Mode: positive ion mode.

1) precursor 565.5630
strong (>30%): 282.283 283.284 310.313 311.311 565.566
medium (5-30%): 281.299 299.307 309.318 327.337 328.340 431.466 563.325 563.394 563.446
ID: Tentative composition C36H73N2O2+. This scan alone may not settle the call. Retention 8.9 min.

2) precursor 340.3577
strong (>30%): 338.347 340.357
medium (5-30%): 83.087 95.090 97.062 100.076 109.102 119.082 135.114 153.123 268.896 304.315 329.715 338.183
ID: Tentative composition C22H46NO+. This scan alone may not settle the call. Retention 8.9 min.

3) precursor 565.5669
strong (>30%): 282.279 [C18H36NO+] 310.313 565.561 [C36H73N2O2+ precursor]
medium (5-30%): 155.179 [C11H23+] 266.183 283.280 299.316 309.325 [C20H41N2+] 311.311 327.336 [C20H43N2O+] 479.111 562.316 563.338 563.368
ID: Tentative composition C36H73N2O2+. Retention 8.9 min.
Ranked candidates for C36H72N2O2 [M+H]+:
N-[2-(hexadecanoylamino)ethyl]octadecanamide, CCCCCCCCCCCCCCCCCC(=O)NCCNC(=O)CCCCCCCCCCCCCCC 29%
N-[4-(hexadecanoylamino)butyl]hexadecanamide, CCCCCCCCCCCCCCCC(=O)NCCCCNC(=O)CCCCCCCCCCCCCCC 23%
N-[3-(hexadecanoylamino)-2-methylpropyl]hexadecanamide, CCCCCCCCCCCCCCCC(=O)NCC(C)CNC(=O)CCCCCCCCCCCCCCC 3%
not listed 45%

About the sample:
Source: Homo sapiens
Instrument: maXis
Study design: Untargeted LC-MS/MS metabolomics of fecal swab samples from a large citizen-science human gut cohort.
Clinical group: healthy
Material: feces
Extract: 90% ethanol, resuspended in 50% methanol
Study: AmericanGut3K dataset
